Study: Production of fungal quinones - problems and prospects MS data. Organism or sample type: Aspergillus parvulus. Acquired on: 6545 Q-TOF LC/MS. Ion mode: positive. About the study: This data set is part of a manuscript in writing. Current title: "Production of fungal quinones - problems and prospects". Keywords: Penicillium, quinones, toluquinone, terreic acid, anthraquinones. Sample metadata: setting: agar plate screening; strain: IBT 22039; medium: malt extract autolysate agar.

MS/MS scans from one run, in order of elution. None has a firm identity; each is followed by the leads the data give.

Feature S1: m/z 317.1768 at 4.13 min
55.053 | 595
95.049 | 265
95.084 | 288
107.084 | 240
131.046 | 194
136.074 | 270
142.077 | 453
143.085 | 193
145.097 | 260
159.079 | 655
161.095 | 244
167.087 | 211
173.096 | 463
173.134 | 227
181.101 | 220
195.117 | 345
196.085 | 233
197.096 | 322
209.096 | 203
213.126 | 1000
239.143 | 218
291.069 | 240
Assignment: C19H25O4+; most likely C19H24O4 as [M+H]+. No structure assigned.

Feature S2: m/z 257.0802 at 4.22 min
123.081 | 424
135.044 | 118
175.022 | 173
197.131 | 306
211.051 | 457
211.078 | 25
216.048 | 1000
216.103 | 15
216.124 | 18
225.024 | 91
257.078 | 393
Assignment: Composition C13H14NaO4+; not identified further. This ion alone may not settle the call. Much of the strong signal is not assigned to this ion.

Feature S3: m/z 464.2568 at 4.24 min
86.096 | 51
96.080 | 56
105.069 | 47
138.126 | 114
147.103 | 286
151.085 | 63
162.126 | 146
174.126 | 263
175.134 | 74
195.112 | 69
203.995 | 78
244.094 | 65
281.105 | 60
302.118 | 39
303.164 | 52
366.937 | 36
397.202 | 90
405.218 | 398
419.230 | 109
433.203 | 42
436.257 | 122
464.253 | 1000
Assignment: C27H34N3O4+; most likely C27H33N3O4 as [M+H]+. No structure assigned. Estimated probability 0.80.
Assigned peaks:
  86.096: C5H12N+
  96.080: C6H10N+
  105.069: C8H9+
  138.126: C9H16N+
  147.103: C10H13N+•
  151.085: C8H11N2O+
  162.126: C11H16N+
  174.126: C12H16N+
  175.134: C12H17N+•
  195.112: C10H15N2O2+
  244.094: C14H14NO3+
  419.230: C26H31N2O3+ (loss of CH3NO)
  436.257: C26H34N3O3+ (loss of CO)
  464.253: C27H34N3O4+ (precursor)
Candidates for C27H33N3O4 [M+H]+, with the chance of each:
  Paraherquamide b, CN1C(=O)C23CCCN2CC12CC1(C(=O)Nc4c1ccc1c4OC=CC(C)(C)O1)C(C)(C)C2C3: 31%
  CC1CCN2CC34CC5(C(O)=Nc6c5ccc5c6OC=CC(C)(C)O5)C(C)(C)C3CC12C(O)=N4: 5%
  C=C1COc2ccc3c(c2OC1)NC(=O)C31CC23CN4CCCCC4(CC2C1(C)C)C(=O)N3C: 5%
  Peniciherquamide A, CC1CCN2CC34CC5(C(O)=Nc6c5ccc5c6C(=O)CC(C)(C)O5)C(C)(C)C3CC12C(O)=N4: 3%
  something else: 56%
